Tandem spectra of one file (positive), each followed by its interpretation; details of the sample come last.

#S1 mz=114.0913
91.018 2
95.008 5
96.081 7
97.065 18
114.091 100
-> Ion C6H12NO+, likely [M+H]+ of C6H11NO; structure open. This scan alone may not settle the call. Confidence 0.82. RT 0.9 min.
Ranked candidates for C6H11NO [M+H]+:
  Caprolactam, OC1=NCCCCC1, p=23%
  something else, p=77%

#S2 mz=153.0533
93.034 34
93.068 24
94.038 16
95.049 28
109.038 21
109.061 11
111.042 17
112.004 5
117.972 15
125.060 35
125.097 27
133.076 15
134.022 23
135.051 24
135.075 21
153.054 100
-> Fragments: 125.060 C7H9O2+, 95.049 C6H7O+, 93.034 C6H5O+. Ion formula probably C8H9O3+. RT 0.9 min.

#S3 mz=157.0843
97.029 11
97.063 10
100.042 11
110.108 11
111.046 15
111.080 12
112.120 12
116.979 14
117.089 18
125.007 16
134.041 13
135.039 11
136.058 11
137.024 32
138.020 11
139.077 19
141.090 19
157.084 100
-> Ion formula probably C6H14NaO3+. This ion alone may not settle the call. RT 0.9 min.

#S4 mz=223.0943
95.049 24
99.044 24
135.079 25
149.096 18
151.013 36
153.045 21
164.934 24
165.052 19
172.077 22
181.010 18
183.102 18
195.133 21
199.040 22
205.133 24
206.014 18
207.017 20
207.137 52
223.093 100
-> Ion formula probably C10H16NaO4+. This spectrum alone may not be enough to confirm it. Much of the strong signal is not assigned to this ion. RT 0.9 min.

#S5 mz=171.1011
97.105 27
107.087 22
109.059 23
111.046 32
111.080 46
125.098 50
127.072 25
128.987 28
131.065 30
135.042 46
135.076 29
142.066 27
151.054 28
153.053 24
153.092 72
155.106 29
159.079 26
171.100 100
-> Fragment formulas: 153.092 C9H13O2+, 111.080 C7H11O+. The ion is C9H15O3+. Much of the strong signal is not assigned to this ion. RT 1.0 min.

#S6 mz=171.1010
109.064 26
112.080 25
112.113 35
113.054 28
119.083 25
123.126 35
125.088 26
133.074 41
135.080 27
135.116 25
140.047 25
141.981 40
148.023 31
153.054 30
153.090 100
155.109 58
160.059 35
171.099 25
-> Fragment formulas: 153.090 C9H13O2+, 135.080 C9H11O+. Ion formula probably C9H15O3+. Much of the strong signal is not assigned to this ion. RT 1.0 min.

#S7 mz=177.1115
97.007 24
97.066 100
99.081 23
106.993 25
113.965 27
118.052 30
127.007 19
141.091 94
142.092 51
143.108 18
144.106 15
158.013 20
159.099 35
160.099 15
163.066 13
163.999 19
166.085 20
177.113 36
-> Ion formula probably C8H17O4+. RT 1.3 min.

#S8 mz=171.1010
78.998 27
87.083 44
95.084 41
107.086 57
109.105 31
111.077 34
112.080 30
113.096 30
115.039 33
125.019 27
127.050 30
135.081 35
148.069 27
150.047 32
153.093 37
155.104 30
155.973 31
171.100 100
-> Ion formula probably C9H15O3+. Much of the strong signal is not assigned to this ion. RT 1.4 min.

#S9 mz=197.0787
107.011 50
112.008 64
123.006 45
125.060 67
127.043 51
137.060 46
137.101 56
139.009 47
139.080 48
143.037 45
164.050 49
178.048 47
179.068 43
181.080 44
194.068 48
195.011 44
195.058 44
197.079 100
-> Ion formula probably C8H14NaO4+. This spectrum alone may not be enough to confirm it. Much of the strong signal is not assigned to this ion. RT 1.5 min.

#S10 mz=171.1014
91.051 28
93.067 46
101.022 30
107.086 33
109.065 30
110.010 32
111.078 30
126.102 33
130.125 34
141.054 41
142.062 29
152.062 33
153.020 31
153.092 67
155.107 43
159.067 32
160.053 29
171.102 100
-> Ion formula probably C9H15O3+. Much of the strong signal is not assigned to this ion. RT 1.7 min.

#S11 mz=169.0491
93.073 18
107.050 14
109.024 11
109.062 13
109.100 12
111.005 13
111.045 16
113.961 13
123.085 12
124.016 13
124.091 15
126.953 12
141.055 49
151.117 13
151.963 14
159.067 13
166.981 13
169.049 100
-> Ion formula probably C8H9O4+. RT 1.9 min.

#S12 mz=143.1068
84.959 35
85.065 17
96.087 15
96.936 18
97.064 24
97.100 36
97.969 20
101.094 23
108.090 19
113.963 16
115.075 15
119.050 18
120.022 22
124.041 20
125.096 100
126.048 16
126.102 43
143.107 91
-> Peaks explained: 125.096 C8H13O+, 115.075 C6H11O2+, 97.100 C7H13+, 97.064 C6H9O+, 85.065 C5H9O+. The ion is C8H15O2+. RT 2.0 min.

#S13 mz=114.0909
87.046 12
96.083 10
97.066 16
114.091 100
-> The ion is C6H12NO+. RT 2.0 min.

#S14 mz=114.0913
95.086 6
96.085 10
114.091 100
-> The ion is C6H12NO+. This scan alone may not settle the call. RT 2.0 min.

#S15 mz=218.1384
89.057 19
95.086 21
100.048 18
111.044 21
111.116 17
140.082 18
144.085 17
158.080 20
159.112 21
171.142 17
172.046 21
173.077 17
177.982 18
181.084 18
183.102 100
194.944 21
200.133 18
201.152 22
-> Ion formula probably C10H20NO4+. Much of the strong signal is not assigned to this ion. RT 2.3 min.

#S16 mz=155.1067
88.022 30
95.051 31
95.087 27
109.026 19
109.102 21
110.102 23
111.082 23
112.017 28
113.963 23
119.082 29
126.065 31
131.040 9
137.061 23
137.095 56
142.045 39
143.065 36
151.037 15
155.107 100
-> The ion is C9H15O2+. RT 2.3 min.

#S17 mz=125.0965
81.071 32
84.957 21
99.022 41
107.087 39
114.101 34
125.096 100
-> Ion formula probably C8H13O+. This scan alone may not settle the call. RT 2.3 min.

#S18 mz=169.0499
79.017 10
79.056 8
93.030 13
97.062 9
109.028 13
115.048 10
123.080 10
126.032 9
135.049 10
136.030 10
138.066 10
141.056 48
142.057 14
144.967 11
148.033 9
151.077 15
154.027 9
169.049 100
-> Fragments: 109.028 C6H5O2+, 79.017 C5H3O+. Ion formula probably C8H9O4+. RT 2.4 min.

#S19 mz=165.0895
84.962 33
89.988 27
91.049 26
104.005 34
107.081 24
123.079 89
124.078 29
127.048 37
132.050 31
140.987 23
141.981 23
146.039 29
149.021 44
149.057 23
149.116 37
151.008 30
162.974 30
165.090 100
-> Ion formula probably C10H13O2+. This ion alone may not settle the call. Much of the strong signal is not assigned to this ion. RT 2.4 min.

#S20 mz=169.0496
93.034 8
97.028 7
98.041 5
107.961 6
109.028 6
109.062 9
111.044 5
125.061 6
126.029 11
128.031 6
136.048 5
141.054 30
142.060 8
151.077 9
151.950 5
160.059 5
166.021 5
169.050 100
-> The ion is C8H9O4+. RT 2.4 min.

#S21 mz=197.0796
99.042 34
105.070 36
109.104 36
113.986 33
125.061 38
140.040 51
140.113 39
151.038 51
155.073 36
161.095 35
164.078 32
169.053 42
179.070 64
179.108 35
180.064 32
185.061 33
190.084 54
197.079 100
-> Ion formula probably C10H13O4+. Much of the strong signal is not assigned to this ion. RT 2.4 min.

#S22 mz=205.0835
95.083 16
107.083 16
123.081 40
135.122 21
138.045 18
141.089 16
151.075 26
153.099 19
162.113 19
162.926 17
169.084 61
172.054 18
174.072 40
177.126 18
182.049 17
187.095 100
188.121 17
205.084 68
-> Ion formula probably C10H14NaO3+. This ion alone may not settle the call. RT 2.5 min.

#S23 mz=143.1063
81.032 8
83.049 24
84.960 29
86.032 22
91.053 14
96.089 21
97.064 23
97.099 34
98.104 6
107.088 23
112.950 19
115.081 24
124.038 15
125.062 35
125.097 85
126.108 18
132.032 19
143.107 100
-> Fragments: 125.097 C8H13O+, 83.049 C5H7O+. The ion is C8H15O2+. RT 2.6 min.

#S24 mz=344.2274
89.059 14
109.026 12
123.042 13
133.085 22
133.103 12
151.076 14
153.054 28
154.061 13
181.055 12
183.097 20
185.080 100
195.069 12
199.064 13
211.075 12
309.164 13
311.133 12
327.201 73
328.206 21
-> Tentatively heptaethylene glycol, OCCOCCOCCOCCOCCOCCOCCO (C14H30O8, [M+NH4]+). This scan alone may not settle the call. Confidence 0.66. RT 2.6 min.
Ranked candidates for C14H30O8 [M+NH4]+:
  heptaethylene glycol, OCCOCCOCCOCCOCCOCCOCCO, p=66%
  something else, p=34%

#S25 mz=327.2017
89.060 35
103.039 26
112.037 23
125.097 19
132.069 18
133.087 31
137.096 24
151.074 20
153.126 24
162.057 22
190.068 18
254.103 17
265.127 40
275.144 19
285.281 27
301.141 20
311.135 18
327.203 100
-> Fragment formulas: 265.127 C11H21O7+, 89.060 C4H9O2+. Tentatively heptaethylene glycol, OCCOCCOCCOCCOCCOCCOCCO (C14H30O8, [M+H]+). Much of the strong signal is not assigned to this ion. RT 2.6 min.

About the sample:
Source given for the study: environmental samples
Acquired on: maXis
Setting: houses along an urbanization gradient, Amazon
Material: house surface swab
Dataset: Amazon urbanization - housing analysis
